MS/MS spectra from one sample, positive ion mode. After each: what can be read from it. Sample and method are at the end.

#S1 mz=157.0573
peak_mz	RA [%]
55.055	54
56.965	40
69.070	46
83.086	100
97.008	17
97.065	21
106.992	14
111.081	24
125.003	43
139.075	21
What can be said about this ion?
Fragments with one fitting formula: 83.086 C6H11+. RT = 2.3 min

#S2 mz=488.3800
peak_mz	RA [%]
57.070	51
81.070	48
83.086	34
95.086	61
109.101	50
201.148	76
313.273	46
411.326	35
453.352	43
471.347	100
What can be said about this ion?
Fragments with one fitting formula: 109.101 C8H13+, 95.086 C7H11+, 83.086 C6H11+, 81.070 C6H9+, 57.070 C4H9+. RT = 5.7 min

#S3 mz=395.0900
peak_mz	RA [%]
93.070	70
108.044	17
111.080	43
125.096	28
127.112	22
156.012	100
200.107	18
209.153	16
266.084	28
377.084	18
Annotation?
Fragments with one fitting formula: 93.070 C7H9+. Tentative formulas, best first: C17H19N2O7S+ (87% of fragment height). RT = 4.3 min

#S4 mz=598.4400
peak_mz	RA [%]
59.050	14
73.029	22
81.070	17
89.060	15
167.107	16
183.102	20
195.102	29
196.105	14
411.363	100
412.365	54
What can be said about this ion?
Fragments with one fitting formula: 89.060 C4H9O2+, 81.070 C6H9+, 73.029 C3H5O2+, 59.050 C3H7O+. RT = 6.5 min

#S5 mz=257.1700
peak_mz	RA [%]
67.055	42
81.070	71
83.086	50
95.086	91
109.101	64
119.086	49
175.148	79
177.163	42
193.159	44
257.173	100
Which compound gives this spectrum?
Fragments with one fitting formula: 109.101 C8H13+, 95.086 C7H11+, 83.086 C6H11+, 81.070 C6H9+, 67.055 C5H7+. RT = 4.3 min

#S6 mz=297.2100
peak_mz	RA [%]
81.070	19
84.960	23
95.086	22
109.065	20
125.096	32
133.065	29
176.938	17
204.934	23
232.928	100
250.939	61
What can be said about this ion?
Fragments with one fitting formula: 95.086 C7H11+, 81.070 C6H9+. RT = 3.7 min

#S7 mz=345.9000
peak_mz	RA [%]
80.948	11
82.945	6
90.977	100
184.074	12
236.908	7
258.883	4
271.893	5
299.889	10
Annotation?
Likely inorganic or metal-containing ion. RT = 7.7 min

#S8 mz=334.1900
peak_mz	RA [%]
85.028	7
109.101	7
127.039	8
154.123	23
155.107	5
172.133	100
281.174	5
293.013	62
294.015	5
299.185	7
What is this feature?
Fragments with one fitting formula: 155.107 C9H15O2+, 109.101 C8H13+, 85.028 C4H5O2+. RT = 2.2 min

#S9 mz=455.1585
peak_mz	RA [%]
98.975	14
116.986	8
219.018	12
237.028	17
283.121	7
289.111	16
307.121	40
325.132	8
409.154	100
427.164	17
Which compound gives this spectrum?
Losses from the precursor: CO to 427.164, CH2O2 to 409.154. Tentative formulas, best first: C19H27N4O7S+ (94% of fragment height). RT = 2.6 min

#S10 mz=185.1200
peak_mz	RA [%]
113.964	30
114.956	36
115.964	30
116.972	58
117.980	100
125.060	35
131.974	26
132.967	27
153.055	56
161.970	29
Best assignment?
Unassigned. RT = 8.6 min

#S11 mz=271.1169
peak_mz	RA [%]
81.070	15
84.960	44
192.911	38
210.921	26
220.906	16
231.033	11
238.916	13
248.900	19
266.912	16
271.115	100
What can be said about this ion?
Fragments with one fitting formula: 81.070 C6H9+. RT = 0.7 min

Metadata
Organism or sample type: Homo sapiens
Instrument: Q Exactive
Study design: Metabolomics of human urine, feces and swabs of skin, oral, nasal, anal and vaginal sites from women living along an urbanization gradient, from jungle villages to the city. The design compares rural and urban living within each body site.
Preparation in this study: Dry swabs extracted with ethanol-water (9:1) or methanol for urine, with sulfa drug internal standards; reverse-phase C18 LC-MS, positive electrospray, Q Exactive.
Clinical group: healthy
Material: arm skin
Method: C18 positive ESI, Q Exactive
Extract: ethanol-water (9:1)
Dataset: Amerindians UrbanizationGradient
